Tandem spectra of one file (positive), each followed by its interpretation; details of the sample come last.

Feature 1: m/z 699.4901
(59.0500, 18.8)(C3H7O+)  (103.0758, 14.1)(C5H11O2+)  (227.2006, 100.0)(C14H27O2+)  (228.2038, 17.7)
What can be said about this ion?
[M+H]+ of C35H70O13; a weak lead is CCCCCCCCCCCC(=O)OCCOCCOCCOCCOCCOCCOCCOCCOCCOCCOCCOC or something close to it. RT 17.7 min.
Chance of each structure for C35H70O13 [M+H]+: CCCCCCCCCCCC(=O)OCCOCCOCCOCCOCCOCCOCCOCCOCCOCCOCCOC (0.68); other (0.32)

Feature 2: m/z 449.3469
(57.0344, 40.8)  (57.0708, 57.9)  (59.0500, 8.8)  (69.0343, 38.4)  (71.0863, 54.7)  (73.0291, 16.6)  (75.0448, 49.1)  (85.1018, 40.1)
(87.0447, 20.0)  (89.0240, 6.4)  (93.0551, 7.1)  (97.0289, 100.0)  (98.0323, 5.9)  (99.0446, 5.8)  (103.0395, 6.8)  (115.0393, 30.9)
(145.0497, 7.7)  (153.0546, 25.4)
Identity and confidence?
Ranked ion formulas (unconfirmed): C24H49O7+ (97% of fragment height). Top candidate: [M+H]+ of C24H48O7. Assuming C24H49O7+: assigned ions: 153.0546 C8H9O3+, 145.0497 C6H9O4+, 115.0393 C5H7O3+, 103.0395 C4H7O3+, 99.0446 C5H7O2+, 97.0289 C5H5O2+, 93.0551 C3H9O3+, 89.0240 C3H5O3+, 87.0447 C4H7O2+, 85.1018 C6H13+, 75.0448 C3H7O2+, 73.0291 C3H5O2+, 71.0863 C5H11+, 69.0343 C4H5O+, 59.0500 C3H7O+, 57.0708 C4H9+, 57.0344 C3H5O+. RT 17.7 min.

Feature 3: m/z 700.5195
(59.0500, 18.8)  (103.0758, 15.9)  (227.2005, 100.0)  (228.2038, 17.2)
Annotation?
Low-mass fragments fit 103.0758 C5H11O2+, 59.0500 C3H7O+. RT 17.8 min.

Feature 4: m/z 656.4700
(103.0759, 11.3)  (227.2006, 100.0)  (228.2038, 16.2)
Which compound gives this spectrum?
Best ion formula, uncertain: C33H67O12+. The selected precursor is its M+1 isotope peak. RT 17.9 min.

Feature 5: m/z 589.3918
(389.2141, 2.9)(C17H34NaO8+)  (390.2176, 0.7)  (589.3920, 100.0)(precursor)
Annotation?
[M+Na]+ of C29H58O10; a weak lead is CCCCCCCCCCCC(=O)OCCOCCOCCOCCOCCOCCOCCOCCOC or something close to it. Likely class: Fatty Acyls. Another ion of the same compound would help confirm this. RT 18.0 min.

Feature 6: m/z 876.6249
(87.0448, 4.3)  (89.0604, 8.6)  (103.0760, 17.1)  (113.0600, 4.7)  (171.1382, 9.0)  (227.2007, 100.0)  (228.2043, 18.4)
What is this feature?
Low-mass fragments fit 103.0760 C5H11O2+, 89.0604 C4H9O2+. RT 17.4 min.

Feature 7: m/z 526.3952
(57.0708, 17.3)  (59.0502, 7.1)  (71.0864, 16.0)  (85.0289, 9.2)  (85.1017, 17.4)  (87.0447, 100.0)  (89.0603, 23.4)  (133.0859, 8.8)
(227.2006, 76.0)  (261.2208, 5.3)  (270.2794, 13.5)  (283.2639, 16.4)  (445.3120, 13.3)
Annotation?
Ranked ion formulas (unconfirmed): C26H56NO9+ (87% of fragment height). Top candidate: [M+NH4]+ of C26H52O9. Assuming C26H56NO9+: main product ions: 283.2639 C18H35O2+, 270.2794 C17H36NO+, 227.2006 C14H27O2+, 89.0603 C4H9O2+, 87.0447 C4H7O2+, 85.1017 C6H13+, 85.0289 C4H5O2+, 71.0864 C5H11+, 59.0502 C3H7O+, 57.0708 C4H9+. RT 17.6 min.

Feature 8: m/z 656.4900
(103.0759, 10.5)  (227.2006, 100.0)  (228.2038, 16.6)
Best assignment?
Low-mass fragments fit 103.0759 C5H11O2+. Ranked ion formulas (unconfirmed): C37H70NO6S+ (76% of fragment height). RT 17.8 min.

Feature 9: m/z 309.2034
(57.0707, 68.0)(C4H9+)  (69.0706, 96.3)(C5H9+)  (71.0863, 54.4)(C5H11+)  (81.0705, 52.2)(C6H9+)  (83.0862, 100.0)(C6H11+)  (95.0861, 50.0)(C7H11+)  (97.0653, 29.8)(C6H9O+)  (97.1017, 93.7)(C7H13+)
(100.0762, 37.1)  (109.1016, 31.7)(C8H13+)  (111.0808, 30.5)(C7H11O+)  (111.1173, 42.8)(C8H15+)  (114.0917, 32.0)  (121.1015, 39.4)(C9H13+)  (135.1169, 45.2)(C10H15+)  (149.0234, 99.5)
(149.1325, 25.9)(C11H17+)  (309.2032, 69.0)(precursor)
Best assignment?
Best ion formula, uncertain: C16H30NaO4+. This scan alone may not settle the call. RT 18.0 min.

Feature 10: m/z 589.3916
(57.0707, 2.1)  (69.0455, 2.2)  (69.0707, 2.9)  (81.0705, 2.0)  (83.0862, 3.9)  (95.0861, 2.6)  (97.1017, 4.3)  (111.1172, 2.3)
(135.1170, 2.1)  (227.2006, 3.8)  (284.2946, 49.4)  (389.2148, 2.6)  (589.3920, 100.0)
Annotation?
The ion is C29H58NaO10+. Another ion of the same compound would help confirm this. RT 18.1 min.

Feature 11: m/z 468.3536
(57.0708, 26.3)(C4H9+)  (71.0863, 36.7)(C5H11+)  (73.0292, 86.0)(C3H5O2+)  (73.0656, 8.3)(C4H9O+)  (74.0972, 18.5)  (83.0861, 6.3)(C6H11+)  (85.1018, 36.0)(C6H13+)  (89.0603, 100.0)(C4H9O2+)
(90.0637, 4.6)  (133.0861, 30.7)  (177.1120, 4.2)(C8H17O4+)  (227.2008, 9.1)(C14H27O2+)  (270.2792, 6.1)(C17H36NO+)  (368.3523, 5.0)
What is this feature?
Ion C23H50NO8+, likely [M+NH4]+ of C23H46O8; structure open. RT 17.4 min.
Chance of each structure for C23H46O8 [M+NH4]+: CCCCCCCCCCOCCOCCOCCOCCOCCOCCOC=O (in silico) (0.19); other (0.81)

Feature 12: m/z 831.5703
(59.0500, 18.3)(C3H7O+)  (89.0603, 4.2)(C4H9O2+)  (103.0758, 15.4)(C5H11O2+)  (227.2006, 100.0)(C14H27O2+)  (228.2039, 16.0)
Which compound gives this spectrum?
Likely CCCCCCCCCCCC(=O)OCCOCCOCCOCCOCCOCCOCCOCCOCCOCCOCCOCCOCCOCCOC or a close isomer (C41H82O16, [M+H]+). RT 17.4 min.
Chance of each structure for C41H82O16 [M+H]+: CCCCCCCCCCCC(=O)OCCOCCOCCOCCOCCOCCOCCOCCOCCOCCOCCOCCOCCOCCOC (0.70); other (0.30)

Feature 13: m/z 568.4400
(103.0758, 4.3)(C5H11O2+)  (227.2005, 55.3)(C14H27O2+)  (228.2038, 9.6)  (284.2946, 100.0)(C18H38NO+)  (285.2977, 22.9)
Which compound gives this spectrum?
Best ion formula, uncertain: C29H62NO9+. This scan alone may not settle the call. RT 18.1 min.

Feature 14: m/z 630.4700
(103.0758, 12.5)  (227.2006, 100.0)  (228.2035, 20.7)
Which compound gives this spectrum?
[M+NH4]+ of C31H62O11; a weak lead is CCCCCCCCCCCC(=O)OCCOCCOCCOCCOCCOCCOCCOCCOCCOC or something close to it. The selected precursor is its M+2 isotope peak. RT 17.8 min.

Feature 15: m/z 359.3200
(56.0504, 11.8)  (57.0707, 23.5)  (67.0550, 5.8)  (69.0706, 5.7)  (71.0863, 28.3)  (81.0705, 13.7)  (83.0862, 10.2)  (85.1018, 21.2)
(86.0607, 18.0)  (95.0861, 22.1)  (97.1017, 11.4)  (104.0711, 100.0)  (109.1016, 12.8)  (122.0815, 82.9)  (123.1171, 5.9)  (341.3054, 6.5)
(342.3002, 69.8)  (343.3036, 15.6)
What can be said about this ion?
Low-mass fragments fit 123.1171 C9H15+, 122.0815 C4H12NO3+, 109.1016 C8H13+, 104.0711 C4H10NO2+, 97.1017 C7H13+, 95.0861 C7H11+, 86.0607 C4H8NO+, 85.1018 C6H13+, 83.0862 C6H11+, 81.0705 C6H9+, 71.0863 C5H11+, 69.0706 C5H9+, 67.0550 C5H7+, 57.0707 C4H9+, 56.0504 C3H6N+. RT 17.5 min.

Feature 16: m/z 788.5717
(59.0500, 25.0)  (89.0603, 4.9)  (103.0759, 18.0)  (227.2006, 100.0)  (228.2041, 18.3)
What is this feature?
Low-mass fragments fit 103.0759 C5H11O2+, 59.0500 C3H7O+. RT 17.6 min.

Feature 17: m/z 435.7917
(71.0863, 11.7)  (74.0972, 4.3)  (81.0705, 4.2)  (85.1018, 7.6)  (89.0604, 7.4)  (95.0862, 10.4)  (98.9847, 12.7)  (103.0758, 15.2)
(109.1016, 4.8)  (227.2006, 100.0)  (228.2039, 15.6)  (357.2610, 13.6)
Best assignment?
Low-mass fragments fit 103.0758 C5H11O2+, 95.0862 C7H11+, 89.0604 C4H9O2+, 85.1018 C6H13+, 71.0863 C5H11+. RT 17.4 min.

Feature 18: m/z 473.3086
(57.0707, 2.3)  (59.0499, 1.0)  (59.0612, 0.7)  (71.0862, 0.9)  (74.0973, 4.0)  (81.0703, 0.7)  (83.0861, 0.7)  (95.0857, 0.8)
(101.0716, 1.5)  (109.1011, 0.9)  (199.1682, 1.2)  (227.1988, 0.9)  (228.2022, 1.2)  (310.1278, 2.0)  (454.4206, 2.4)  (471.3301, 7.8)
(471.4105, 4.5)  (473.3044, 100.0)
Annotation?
Low-mass fragments fit 109.1011 C8H13+, 101.0716 C4H9N2O+, 95.0857 C7H11+, 83.0861 C6H11+, 81.0703 C6H9+, 74.0973 C4H12N+, 71.0862 C5H11+, 59.0612 C2H7N2+, 59.0499 C3H7O+, 57.0707 C4H9+. RT 17.4 min.

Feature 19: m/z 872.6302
(89.0602, 4.4)(C4H9O2+)  (171.1380, 100.0)(C10H19O2+)  (172.1414, 9.8)  (227.2005, 95.8)(C14H27O2+)  (228.2038, 14.5)
Best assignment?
Likely CCCCCCCCCCCC(=O)OCCOCCOCCOCCOCCOCCOCCOCCOCCOCCOCCOCCOC(=O)CCCCCCC or a close isomer (C44H86O15, [M+NH4]+). RT 17.5 min.
Chance of each structure for C44H86O15 [M+NH4]+: CCCCCCCCCCCC(=O)OCCOCCOCCOCCOCCOCCOCCOCCOCCOCCOCCOCCOC(=O)CCCCCCC (0.75); CCCCCCCCCCCC(=O)OCCOCCOCCOCCOCCOCCOCCOCCOCCOCCOCCOCCOC(=O)C(CC)CCCC (0.03); other (0.22)

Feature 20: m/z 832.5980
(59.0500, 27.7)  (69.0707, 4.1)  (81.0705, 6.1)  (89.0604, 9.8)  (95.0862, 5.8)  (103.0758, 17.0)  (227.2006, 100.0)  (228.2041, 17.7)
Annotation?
Low-mass fragments fit 103.0758 C5H11O2+, 95.0862 C7H11+, 89.0604 C4H9O2+, 81.0705 C6H9+, 59.0500 C3H7O+. RT 17.5 min.

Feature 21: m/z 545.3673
(345.1881, 2.3)(C15H30NaO7+)  (346.1917, 0.6)  (545.3658, 100.0)(precursor)
Best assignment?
[M+Na]+ of C27H54O9; a weak lead is CCCCCCCCCCCC(=O)OCCOCCOCCOCCOCCOCCOCCOC or something close to it. Likely class: Fatty Acyls. Another ion of the same compound would help confirm this. RT 18.1 min.

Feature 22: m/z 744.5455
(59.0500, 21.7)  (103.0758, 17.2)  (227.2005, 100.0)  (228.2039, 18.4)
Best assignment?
Low-mass fragments fit 103.0758 C5H11O2+, 59.0500 C3H7O+. Ranked ion formulas (unconfirmed): C44H74NO8+ (83% of fragment height). RT 17.7 min.

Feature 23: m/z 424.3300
(71.0864, 26.6)(C5H11+)  (73.0292, 51.1)(C3H5O2+)  (73.0656, 5.3)(C4H9O+)  (74.0972, 4.4)  (83.0862, 6.7)(C6H11+)  (85.1019, 32.5)(C6H13+)  (89.0604, 100.0)(C4H9O2+)  (109.1017, 4.3)(C8H13+)
(133.0861, 42.2)  (176.0700, 4.4)  (177.1126, 6.1)(C8H17O4+)  (195.0843, 5.0)  (231.1254, 7.9)  (232.1333, 13.0)  (239.1502, 4.2)(C10H23O6+)  (281.1356, 4.8)
(365.1939, 7.9)  (382.2932, 14.1)
What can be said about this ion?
Ion C21H46NO7+, likely [M+NH4]+ of C21H42O7; structure open. Likely class: Carboxylic acids and derivatives. RT 17.5 min.
Chance of each structure for C21H42O7 [M+NH4]+: CCCCCCCCCCOCCOCCOCCOCCOCCOC=O (in silico) (0.17); other (0.83)

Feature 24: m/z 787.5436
(59.0500, 21.4)(C3H7O+)  (103.0758, 15.3)(C5H11O2+)  (227.2005, 100.0)(C14H27O2+)  (228.2038, 18.3)
Identity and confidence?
Best ion formula, uncertain: C39H79O15+. RT 17.5 min.

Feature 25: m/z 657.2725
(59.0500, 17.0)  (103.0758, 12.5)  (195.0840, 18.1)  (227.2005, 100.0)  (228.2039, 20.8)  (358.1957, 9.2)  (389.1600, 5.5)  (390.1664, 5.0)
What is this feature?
Low-mass fragments fit 103.0758 C5H11O2+, 59.0500 C3H7O+. RT 17.7 min.

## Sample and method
Organism: Theonella swinhoei
Acquired on: Q Exactive
Study design: Extracts of whole Theonella swinhoei (yellow chemotype) sponge were compared with two Entotheonella-enriched cell fractions obtained by differential centrifugation. The aim is to link the sponge's polyketides and modified peptides to the Entotheonella symbiont.
Strain: yellow chemotype
Data set: Theonella swinhoei (yellow chemotype) and Entotheonella enriched cell fractions
Accession: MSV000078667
